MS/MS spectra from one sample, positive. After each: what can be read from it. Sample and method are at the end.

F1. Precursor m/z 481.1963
55.9094 / 1 | 120.0810 / 3 (C8H10N+) | 134.0960 / 3 (C9H12N+) | 146.0597 / 9 (C9H8NO+) | 148.0755 / 1 (C9H10NO+) | 157.0755 / 6 (C10H9N2+) | 160.0755 / 3 (C10H10NO+) | 175.0860 / 2 (C10H11N2O+) | 177.1029 / 2 (C10H13N2O+) | 183.0058 / 1 | 187.0864 / 3 (C11H11N2O+) | 263.1535 / 7 | 269.0909 / 4 | 273.1381 / 2 (C19H17N2+) | 299.1017 / 12 | 351.1698 / 2 | 375.1711 / 3 (C23H23N2O3+) | 391.1650 / 3 | 403.1620 / 2 (C22H24N2NaO4+ (loss of C2H6O3)) | 405.1800 / 7 | 413.8733 / 1 | 421.1749 / 16 (C22H26N2NaO5+ (loss of C2H4O2)) | 433.1749 / 2 (C23H26N2NaO5+ (loss of CH4O2)) | 449.1720 / 7 | 451.1858 / 12 (C23H28N2NaO6+ (loss of CH2O)) | 463.1877 / 8 | 481.1960 / 100 (C24H30N2NaO7+ (precursor))
What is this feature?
C24H30N2NaO7+; most likely C24H30N2O7 as [M+Na]+. No structure assigned. This ion alone may not settle the call. Confidence 0.73. RT 4.1 min.

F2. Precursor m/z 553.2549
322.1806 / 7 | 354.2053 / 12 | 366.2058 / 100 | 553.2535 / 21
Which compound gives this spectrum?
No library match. Formula candidates: C30H37N2O8+ 0.18. RT 5.8 min.

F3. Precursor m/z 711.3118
85.0291 / 9 (C4H5O2+) | 137.0594 / 11 (C8H9O2+) | 141.0542 / 14 (C7H9O3+) | 153.0548 / 8 (C8H9O3+) | 167.0700 / 41 (C9H11O3+) | 175.0751 / 35 (C11H11O2+) | 179.0708 / 8 (C10H11O3+) | 187.0754 / 10 (C12H11O2+) | 193.0854 / 22 (C11H13O3+) | 199.0755 / 11 (C13H11O2+) | 211.0967 / 28 (C11H15O4+) | 262.1211 / 8 | 319.0973 / 23 | 321.1123 / 16 (C20H17O4+) | 337.1911 / 23 (C21H25N2O2+) | 339.1207 / 21 (C15H19N2O7+) | 339.1671 / 9 (C17H25NO6+•) | 340.1299 / 11 (C20H20O5+•) | 341.1400 / 10 (C20H21O5+) | 351.1226 / 16 (C21H19O5+) | 352.1281 / 8 | 353.1366 / 12 | 376.1750 / 39 (C20H26NO6+) | 479.2181 / 34 (C27H31N2O6+) | 517.2333 / 11 (C30H33N2O6+) | 538.2308 / 12 (C26H36NO11+) | 549.2590 / 87 (C31H37N2O7+) | 711.3096 / 100 (C37H47N2O12+ (precursor))
Best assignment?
Ion formula probably C37H47N2O12+. This ion alone may not settle the call. Confidence 0.63. RT 4.9 min.

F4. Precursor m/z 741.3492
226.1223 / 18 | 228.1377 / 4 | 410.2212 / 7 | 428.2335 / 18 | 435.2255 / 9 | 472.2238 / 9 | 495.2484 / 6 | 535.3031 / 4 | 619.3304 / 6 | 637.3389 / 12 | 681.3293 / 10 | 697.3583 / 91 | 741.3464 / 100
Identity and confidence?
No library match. No formula scored well. Mass differences fit CO2 to 697.3583, C2H4O2 to 681.3293. RT 5.4 min.

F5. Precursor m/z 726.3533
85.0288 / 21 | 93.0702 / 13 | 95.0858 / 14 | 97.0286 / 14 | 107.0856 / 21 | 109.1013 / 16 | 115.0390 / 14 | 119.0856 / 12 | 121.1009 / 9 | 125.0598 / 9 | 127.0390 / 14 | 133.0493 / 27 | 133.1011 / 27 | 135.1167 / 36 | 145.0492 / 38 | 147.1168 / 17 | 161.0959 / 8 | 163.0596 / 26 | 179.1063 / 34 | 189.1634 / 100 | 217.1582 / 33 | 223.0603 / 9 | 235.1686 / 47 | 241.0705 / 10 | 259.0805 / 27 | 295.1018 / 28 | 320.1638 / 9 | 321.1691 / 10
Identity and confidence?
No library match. No formula scored well. Low-mass fragments fit 147.1168 C11H15+, 135.1167 C10H15+, 133.1011 C10H13+, 121.1009 C9H13+, 119.0856 C9H11+, 115.0390 C5H7O3+, 109.1013 C8H13+, 107.0856 C8H11+, 97.0286 C5H5O2+, 95.0858 C7H11+, 93.0702 C7H9+, 85.0288 C4H5O2+. RT 4.7 min.

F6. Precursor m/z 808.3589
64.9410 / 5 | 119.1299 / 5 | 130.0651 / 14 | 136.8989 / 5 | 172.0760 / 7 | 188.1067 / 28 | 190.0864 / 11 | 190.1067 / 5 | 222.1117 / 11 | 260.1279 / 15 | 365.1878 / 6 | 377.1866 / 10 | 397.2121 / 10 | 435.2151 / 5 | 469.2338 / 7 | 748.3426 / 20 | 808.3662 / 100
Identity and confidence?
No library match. No formula scored well. Low-mass fragments fit 130.0651 C9H8N+, 119.1299 C4H15N4+. Often a marker: 130.0651 (indole methylene); isomers are possible. RT 5.1 min.

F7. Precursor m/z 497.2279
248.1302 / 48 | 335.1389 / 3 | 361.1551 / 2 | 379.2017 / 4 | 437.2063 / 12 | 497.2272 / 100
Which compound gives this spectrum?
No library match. Formula candidates: C27H33N2O7+ 0.72. The first would be C27H32N2O7 as [M+H]+. Under C27H33N2O7+: peaks explained: 437.2063 C25H29N2O5+, 379.2017 C23H27N2O3+, 361.1551 C22H21N2O3+, 335.1389 C20H19N2O3+. Mass differences fit C2H4O2 to 437.2063. RT 5.4 min.

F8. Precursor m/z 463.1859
133.0645 / 2 (C9H9O+) | 134.0958 / 5 (C9H12N+) | 146.0594 / 3 (C9H8NO+) | 146.0963 / 1 (C10H12N+) | 157.0761 / 1 (C10H9N2+) | 212.0935 / 2 | 258.1118 / 2 (C15H16NO3+) | 262.1460 / 3 | 270.0755 / 3 (C15H12NO4+) | 273.1374 / 3 (C16H19NO3+•) | 281.0917 / 26 (C16H13N2O3+) | 281.1221 / 2 | 293.1279 / 1 (C18H17N2O2+) | 299.1020 / 2 (C16H15N2O4+) | 301.0692 / 3 | 328.6638 / 2 | 357.1582 / 2 | 385.1548 / 3 (C24H21N2O3+ (loss of C2H6O3)) | 387.1697 / 24 (C24H23N2O3+ (loss of C2H4O3)) | 403.1641 / 22 (C24H23N2O4+ (loss of C2H4O2)) | 413.1488 / 2 (C25H21N2O4+ (loss of CH6O2)) | 420.1417 / 1 | 431.1599 / 14 (C25H23N2O5+ (loss of CH4O)) | 433.2202 / 2 | 445.1717 / 6 | 463.1855 / 100 (C26H27N2O6+ (precursor))
What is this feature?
Ion formula probably C26H27N2O6+. This ion alone may not settle the call. Confidence 0.77. RT 5.3 min.

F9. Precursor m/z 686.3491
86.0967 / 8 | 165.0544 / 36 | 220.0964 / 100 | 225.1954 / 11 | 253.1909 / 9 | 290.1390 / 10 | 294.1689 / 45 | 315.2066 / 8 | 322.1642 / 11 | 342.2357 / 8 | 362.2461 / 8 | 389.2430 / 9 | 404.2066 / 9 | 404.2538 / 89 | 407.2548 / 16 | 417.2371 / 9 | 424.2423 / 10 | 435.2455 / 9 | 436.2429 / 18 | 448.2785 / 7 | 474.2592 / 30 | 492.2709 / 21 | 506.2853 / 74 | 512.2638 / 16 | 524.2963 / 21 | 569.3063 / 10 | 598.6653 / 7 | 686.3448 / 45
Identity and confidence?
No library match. No formula scored well. Mass differences fit C6H10O5 to 524.2963, C6H12O6 to 506.2853. Low-mass fragments fit 86.0967 C5H12N+. RT 5.5 min.

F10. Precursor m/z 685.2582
228.1015 / 4 (C14H14NO2+) | 421.1387 / 5 | 451.1863 / 5 | 453.1641 / 6 | 473.1691 / 11 (C25H26N2NaO6+) | 491.1802 / 100 (C25H28N2NaO7+) | 511.2591 / 7 (C30H36N2NaO4+) | 523.2059 / 31 (C26H32N2NaO8+) | 685.2488 / 12
What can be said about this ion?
C32H42N2NaO13+; most likely C32H42N2O13 as [M+Na]+. No structure assigned. This ion alone may not settle the call. Confidence 0.82. RT 4.5 min.

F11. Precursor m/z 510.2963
116.0710 / 1 (C5H10NO2+) | 160.0764 / 2 (C10H10NO+) | 196.1327 / 3 (C11H18NO2+) | 208.1333 / 8 (C12H18NO2+) | 210.1488 / 11 (C12H20NO2+) | 214.0857 / 3 (C13H12NO2+) | 243.1109 / 2 (C11H17NO5+•) | 297.1235 / 2 (C17H17N2O3+) | 297.1626 / 2 | 306.1483 / 2 (C20H20NO2+) | 315.1694 / 4 (C18H23N2O3+) | 334.2017 / 5 (C19H28NO4+) | 335.2087 / 3 (C19H29NO4+•) | 336.2158 / 14 (C19H30NO4+) | 353.1853 / 4 (C21H25N2O3+) | 395.2301 / 1 | 478.2657 / 2 | 492.2847 / 4 (C29H38N3O4+ (loss of H2O)) | 510.2957 / 100 (C29H40N3O5+ (precursor))
What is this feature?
Ion formula probably C29H40N3O5+. Confidence 0.64. RT 5.7 min.

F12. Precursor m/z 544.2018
85.0287 / 13 (C4H5O2+) | 86.0604 / 10 (C4H8NO+) | 87.0444 / 26 (C4H7O2+) | 123.0441 / 10 (C7H7O2+) | 151.0386 / 11 (C8H7O3+) | 164.0702 / 12 (C9H10NO2+) | 165.0543 / 89 (C9H9O3+) | 167.0701 / 9 (C9H11O3+) | 182.0807 / 11 (C9H12NO3+) | 200.0912 / 69 (C9H14NO4+) | 201.0547 / 9 (C12H9O3+) | 218.0811 / 19 (C12H12NO3+) | 229.0493 / 9 (C13H9O4+) | 234.0755 / 7 (C12H12NO4+) | 236.0913 / 27 (C12H14NO4+) | 258.1114 / 9 (C15H16NO3+) | 262.0705 / 14 (C13H12NO5+) | 268.1174 / 10 (C13H18NO5+) | 280.0812 / 46 (C13H14NO6+) | 286.1061 / 14 (C13H18O7+•) | 306.1335 / 19 (C16H20NO5+) | 314.1012 / 35 (C14H18O8+•) | 318.1329 / 8 (C17H20NO5+) | 332.1129 / 24 (C17H18NO6+) | 346.1270 / 14 (C15H22O9+•) | 350.1223 / 44 (C17H20NO7+) | 364.1382 / 29 (C18H22NO7+) | 382.1487 / 100 (C18H24NO8+)
Annotation?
C24H34NO13+; most likely C24H33NO13 as [M+H]+. No structure assigned. Confidence 0.87. RT 4.9 min.

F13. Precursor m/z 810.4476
85.0288 / 17 (C4H5O2+) | 95.0857 / 10 (C7H11+) | 109.1016 / 13 (C8H13+) | 127.0388 / 10 (C6H7O3+) | 145.0493 / 32 (C6H9O4+) | 147.1169 / 6 (C11H15+) | 149.1324 / 7 (C11H17+) | 161.1328 / 8 (C12H17+) | 163.0596 / 15 (C6H11O5+) | 163.1481 / 8 (C12H19+) | 175.1468 / 12 | 177.1628 / 5 | 187.1477 / 5 (C14H19+) | 189.1630 / 4 (C14H21+) | 201.1631 / 4 (C15H21+) | 215.1789 / 7 (C16H23+) | 271.2126 / 6 | 271.2415 / 100 (C20H31+) | 289.2521 / 45 (C20H33O+) | 325.1117 / 11 (C12H21O10+)
Identity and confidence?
Tentatively Lyciumoside II, C=CC(C)(CCC=C(C)CCC=C(C)CCC=C(C)COC1OC(CO)C(O)C(O)C1OC1OC(CO)C(O)C(O)C1O)OC1OC(CO)C(O)C(O)C1O or a related isomer (C38H64O17, [M+NH4]+). Confidence 0.67. RT 5.5 min.

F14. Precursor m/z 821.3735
287.0547 / 8 (C15H11O6+) | 302.1410 / 7 | 317.1642 / 45 (C21H21N2O+) | 345.1587 / 7 (C22H21N2O2+) | 349.1904 / 5 (C22H25N2O2+) | 377.1845 / 53 | 379.2024 / 7 (C23H27N2O3+) | 492.2331 / 6 | 552.2487 / 100 (C33H34N3O5+) | 586.2911 / 5 (C34H40N3O6+) | 646.3091 / 10 (C43H40N3O3+) | 659.3223 / 42 | 746.1407 / 6 | 761.3508 / 5 | 821.3757 / 58 (C46H53N4O10+ (precursor))
What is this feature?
Ion formula probably C46H53N4O10+. This scan alone may not settle the call. Confidence 0.71. RT 5.4 min.
Candidates for C23H26N2O5 [2M+H]+, with the chance of each: 30% COc1cc(C=CC(=O)NCCCCNC(=O)C=Cc2ccc(O)cc2)ccc1O | 3% Coumaroyl feruloylputrescine, COc1cc(C=CC(=O)N(CCCCN)C(=O)C=Cc2ccc(O)cc2)ccc1O | 67% none of these

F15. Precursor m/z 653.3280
86.0070 / 7 | 88.0871 / 6 | 105.0549 / 63 (C4H9O3+) | 174.0567 / 8 | 224.8096 / 8 | 271.1447 / 8 (C16H19N2O2+) | 303.1711 / 9 (C17H23N2O3+) | 310.1648 / 17 (C16H24NO5+) | 384.2021 / 13 (C19H30NO7+) | 430.1706 / 13 (C19H28NO10+) | 431.1827 / 15 (C22H27N2O7+) | 473.1873 / 9 | 487.2444 / 100 (C26H35N2O7+) | 505.2181 / 36 (C25H33N2O9+) | 507.2324 / 9 (C25H35N2O9+) | 507.3046 / 8 | 561.2754 / 10 | 579.2646 / 14 | 581.2717 / 11 (C28H41N2O11+ (loss of C4H8O)) | 653.3248 / 76 (C32H49N2O12+ (precursor))
Annotation?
Ion formula probably C32H49N2O12+. This ion alone may not settle the call. Confidence 0.60. RT 5.8 min.

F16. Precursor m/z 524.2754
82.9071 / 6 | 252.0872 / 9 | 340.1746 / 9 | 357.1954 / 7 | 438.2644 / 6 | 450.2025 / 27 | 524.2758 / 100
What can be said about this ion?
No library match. Formula candidates: C29H38N3O6+ 0.18. RT 5.8 min.

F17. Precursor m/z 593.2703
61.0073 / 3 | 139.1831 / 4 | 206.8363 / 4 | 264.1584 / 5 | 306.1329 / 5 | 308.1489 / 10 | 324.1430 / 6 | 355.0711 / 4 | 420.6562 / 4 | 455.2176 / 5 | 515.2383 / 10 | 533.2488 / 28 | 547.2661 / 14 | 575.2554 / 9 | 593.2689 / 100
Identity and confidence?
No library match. Formula candidates: C29H41N2O11+ 0.71. Under C29H41N2O11+: peaks explained: 547.2661 C28H39N2O9+, 533.2488 C27H37N2O9+, 515.2383 C27H35N2O8+, 455.2176 C25H31N2O6+, 324.1430 C16H22NO6+, 308.1489 C16H22NO5+, 306.1329 C16H20NO5+, 264.1584 C15H22NO3+. Mass differences fit CH2O2 to 547.2661, C2H4O2 to 533.2488. RT 5.6 min.

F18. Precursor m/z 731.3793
337.1902 / 4 (C21H25N2O2+) | 393.1802 / 8 (C23H25N2O4+) | 687.3026 / 13 | 699.3526 / 92 (C43H47N4O5+ (loss of CH4O)) | 731.3785 / 100 (C44H51N4O6+ (precursor))
What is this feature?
Ion formula probably C44H51N4O6+. Confidence 0.53. RT 5.1 min.
Candidates for C44H50N4O6 [M+H]+, with the chance of each: 37% COC(=O)C1=C2Nc3ccccc3C23CCN2CC4(CC5CC67CC(=O)CC6CCN6CCC8(c9cccc(OC)c9N(C4)C58O)C67)C4OCCC4(C1)C23 | 63% none of these

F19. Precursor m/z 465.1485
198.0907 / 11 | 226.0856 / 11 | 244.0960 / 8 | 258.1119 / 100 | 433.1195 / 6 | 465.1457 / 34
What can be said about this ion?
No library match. Formula candidates: C25H25N2O5S+ 0.12. RT 5.5 min.

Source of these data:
Organism or sample type: Catharanthus roseus
MS platform: Orbitrap Fusion
This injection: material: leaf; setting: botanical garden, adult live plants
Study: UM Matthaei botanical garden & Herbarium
Keywords: Plant peptides
MassIVE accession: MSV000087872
